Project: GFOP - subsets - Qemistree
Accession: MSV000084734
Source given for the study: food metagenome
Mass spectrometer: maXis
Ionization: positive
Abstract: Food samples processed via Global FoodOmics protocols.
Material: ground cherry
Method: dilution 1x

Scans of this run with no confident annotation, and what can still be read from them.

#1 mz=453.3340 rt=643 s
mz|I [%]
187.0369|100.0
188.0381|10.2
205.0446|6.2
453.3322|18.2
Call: Best ion formula, uncertain: C28H46NaO3+.
Structure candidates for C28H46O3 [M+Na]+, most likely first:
  11% Cc1c(O)cc2c(c1C=O)OC(C)(CCCC(C)CCCC(C)CCCC(C)C)CC2
  10% Cc1cc(O)c(C=O)c2c1OC(C)(CCCC(C)CCCC(C)CCCC(C)C)CC2
  6% CC(=O)c1c(O)ccc2c1OC(C)(CCCC(C)CCCC(C)CCCC(C)C)CC2
  4% CC(=O)c1cc2c(cc1O)OC(C)(CCCC(C)CCCC(C)CCCC(C)C)CC2
  69% none of these
Assigned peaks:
  453.3322 precursor
  187.0369 C9H8NaO3+

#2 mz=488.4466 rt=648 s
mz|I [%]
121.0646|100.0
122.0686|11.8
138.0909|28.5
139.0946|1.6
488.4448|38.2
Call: Tentatively N-Tetracosanoyltyramine, CCCCCCCCCCCCCCCCCCCCCCCC(=O)NCCc1ccc(O)cc1 or a related isomer (C32H57NO2, [M+H]+). Likely class: Phenols.
Structure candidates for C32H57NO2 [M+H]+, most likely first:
  68% N-Tetracosanoyltyramine, CCCCCCCCCCCCCCCCCCCCCCCC(=O)NCCc1ccc(O)cc1
  32% none of these
Assigned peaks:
  488.4448 precursor
  138.0909 C8H12NO+
  121.0646 C8H9O+

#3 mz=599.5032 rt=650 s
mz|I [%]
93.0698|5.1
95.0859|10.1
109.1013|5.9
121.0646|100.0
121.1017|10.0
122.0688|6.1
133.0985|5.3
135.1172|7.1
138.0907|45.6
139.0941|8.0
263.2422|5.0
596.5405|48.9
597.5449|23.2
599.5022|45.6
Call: Best ion formula, uncertain: C39H67O4+.
